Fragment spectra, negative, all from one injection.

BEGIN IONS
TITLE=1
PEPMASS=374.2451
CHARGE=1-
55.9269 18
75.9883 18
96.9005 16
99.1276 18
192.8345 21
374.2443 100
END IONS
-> Ion formula probably C21H32N3O3-. This ion alone may not settle the call. It comes off at 598 s. CE 35.

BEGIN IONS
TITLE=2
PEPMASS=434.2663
59.0134 10 C2H3O2-
97.0508 4
116.9717 6
158.9455 4
183.8210 5
222.8465 4
237.0138 4
251.2316 4
311.0244 5
374.2442 100 C21H32N3O3- loss of C2H4O2
375.2463 9
END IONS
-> Ion formula probably C23H36N3O5-. This scan alone may not settle the call. It comes off at 617 s. CE 35.

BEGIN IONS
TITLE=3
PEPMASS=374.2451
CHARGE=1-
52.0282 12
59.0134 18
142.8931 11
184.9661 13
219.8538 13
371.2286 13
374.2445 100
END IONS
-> Ion formula probably C21H32N3O3-. This ion alone may not settle the call. It comes off at 635 s. CE 35.

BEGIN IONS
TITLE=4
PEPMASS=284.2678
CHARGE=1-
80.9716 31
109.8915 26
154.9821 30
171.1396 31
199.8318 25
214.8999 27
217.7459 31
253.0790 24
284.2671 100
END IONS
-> Ion formula probably C18H35O2-. What was isolated is the M+1 isotope of that ion. It comes off at 635 s. CE 35.

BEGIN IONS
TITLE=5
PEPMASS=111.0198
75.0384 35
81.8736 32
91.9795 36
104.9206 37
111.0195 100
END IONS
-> Reads as inorganic or metal-containing ion. It comes off at 638 s. CE 35.

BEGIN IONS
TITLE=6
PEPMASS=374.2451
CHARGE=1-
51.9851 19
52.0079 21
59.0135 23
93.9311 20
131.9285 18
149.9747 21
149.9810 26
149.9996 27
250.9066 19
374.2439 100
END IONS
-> Ion formula probably C21H32N3O3-. This ion alone may not settle the call. Much of the strong signal is not assigned to this ion. It comes off at 704 s. CE 35.

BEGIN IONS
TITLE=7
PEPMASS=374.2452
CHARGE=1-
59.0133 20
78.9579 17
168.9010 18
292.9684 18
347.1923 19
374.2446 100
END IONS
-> Ion formula probably C21H32N3O3-. This ion alone may not settle the call. It comes off at 727 s. CE 35.

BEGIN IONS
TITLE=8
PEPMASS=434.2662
53.9127 5
59.0134 15 C2H3O2-
126.9490 5
157.8511 6
158.8135 5
168.9747 6
332.8252 5
374.2440 100 C21H32N3O3- loss of C2H4O2
384.1235 6
END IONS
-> Ion formula probably C23H36N3O5-. It comes off at 727 s. CE 35.

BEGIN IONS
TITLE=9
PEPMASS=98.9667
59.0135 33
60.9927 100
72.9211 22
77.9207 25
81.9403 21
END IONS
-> Mass differences fit NH3 to 81.9403. It comes off at 742 s. CE 35.

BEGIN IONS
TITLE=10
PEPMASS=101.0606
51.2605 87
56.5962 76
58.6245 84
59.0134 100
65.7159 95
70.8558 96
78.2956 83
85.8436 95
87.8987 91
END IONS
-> Composition C5H9O2-; not identified further. This scan alone may not settle the call. Much of the strong signal is not assigned to this ion. The spectrum may be mixed. It comes off at 761 s. CE 35.

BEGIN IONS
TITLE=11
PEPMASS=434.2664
59.0134 9 C2H3O2-
98.1095 5
149.9976 6
150.0041 6
230.0009 6
347.2840 5
374.2443 100 C21H32N3O3- loss of C2H4O2
END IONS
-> Ion formula probably C23H36N3O5-. It comes off at 794 s. CE 35.

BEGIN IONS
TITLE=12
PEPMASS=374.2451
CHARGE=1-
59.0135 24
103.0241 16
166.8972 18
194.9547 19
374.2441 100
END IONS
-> Ion formula probably C21H32N3O3-. This ion alone may not settle the call. It comes off at 800 s. CE 35.

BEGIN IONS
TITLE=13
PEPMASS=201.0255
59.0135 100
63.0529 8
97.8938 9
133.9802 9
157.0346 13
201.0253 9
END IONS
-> Mass differences fit CO2 to 157.0346. It comes off at 820 s. CE 35.

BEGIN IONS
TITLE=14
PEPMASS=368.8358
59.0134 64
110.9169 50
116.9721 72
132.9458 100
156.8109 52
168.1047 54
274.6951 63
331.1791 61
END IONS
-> Reads as inorganic or metal-containing ion. It comes off at 821 s. CE 35.

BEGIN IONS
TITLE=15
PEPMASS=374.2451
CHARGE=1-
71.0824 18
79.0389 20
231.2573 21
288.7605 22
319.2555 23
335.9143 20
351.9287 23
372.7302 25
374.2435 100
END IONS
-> Ion formula probably C21H32N3O3-. This ion alone may not settle the call. Much of the strong signal is not assigned to this ion. It comes off at 826 s. CE 35.

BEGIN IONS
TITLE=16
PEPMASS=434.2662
59.0135 8 C2H3O2-
73.9465 5
105.0277 5
138.0832 5
146.9391 5
257.2634 5
318.8756 6
374.2442 100 C21H32N3O3- loss of C2H4O2
375.2480 11
END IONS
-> Ion formula probably C23H36N3O5-. This scan alone may not settle the call. It comes off at 833 s. CE 35.

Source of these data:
Species: Vibrio cholerae
Instrument: Thermo Fusion Orbitrap
This injection: method: hilic neg; strain: N16961 background; material: bacterial cells; sample source: Bacterial origin; factor: mutanat
Project: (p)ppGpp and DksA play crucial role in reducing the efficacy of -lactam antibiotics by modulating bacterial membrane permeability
